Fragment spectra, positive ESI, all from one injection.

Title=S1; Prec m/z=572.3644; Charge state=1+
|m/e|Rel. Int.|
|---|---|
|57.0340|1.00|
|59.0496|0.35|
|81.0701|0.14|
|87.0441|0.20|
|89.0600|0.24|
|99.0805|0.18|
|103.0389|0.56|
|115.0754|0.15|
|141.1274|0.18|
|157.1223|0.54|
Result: Candidate ion formulas, none certain: C26H54NO12+ (97% of fragment height). Top candidate: [M+NH4]+ of C26H50O12. Under C26H54NO12+: peaks explained: 157.1223 C9H17O2+, 103.0389 C4H7O3+, 57.0340 C3H5O+. Retention 3.9 min.

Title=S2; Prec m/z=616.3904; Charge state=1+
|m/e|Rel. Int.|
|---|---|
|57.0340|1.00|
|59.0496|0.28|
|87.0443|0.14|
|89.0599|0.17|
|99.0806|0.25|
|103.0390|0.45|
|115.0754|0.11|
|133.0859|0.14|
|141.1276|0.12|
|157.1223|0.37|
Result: C28H58NO13+; most likely C28H54O13 as [M+NH4]+. No structure assigned. This scan alone may not settle the call. Estimated probability 0.79. Retention 3.9 min.
Candidates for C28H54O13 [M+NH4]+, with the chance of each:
  O=C(CCCCCCCCC(=O)OCCOCCOCCOCCOCCO)OCCOCCOCCOCCO (in silico), p=0.06
  O=C(O)CCCCCCCCC(=O)OCCOCCOCCOCCOCCOCCOCCOCCOCCO (in silico), p=0.05
  something else, p=0.89

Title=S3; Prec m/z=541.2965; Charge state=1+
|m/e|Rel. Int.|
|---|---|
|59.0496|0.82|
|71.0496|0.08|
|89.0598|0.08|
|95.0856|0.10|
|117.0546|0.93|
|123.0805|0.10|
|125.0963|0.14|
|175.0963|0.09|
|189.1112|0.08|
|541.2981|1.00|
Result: Fragments with one fitting formula: 125.0963 C8H13O+, 123.0805 C8H11O+, 117.0546 C5H9O3+, 95.0856 C7H11+, 59.0496 C3H7O+. Candidate ion formulas, none certain: C23H45N2O12+ (92% of fragment height). Retention 4.1 min.

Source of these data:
Acquired on: Q Exactive
Run details: run type: blank
Study: Bacteriophage
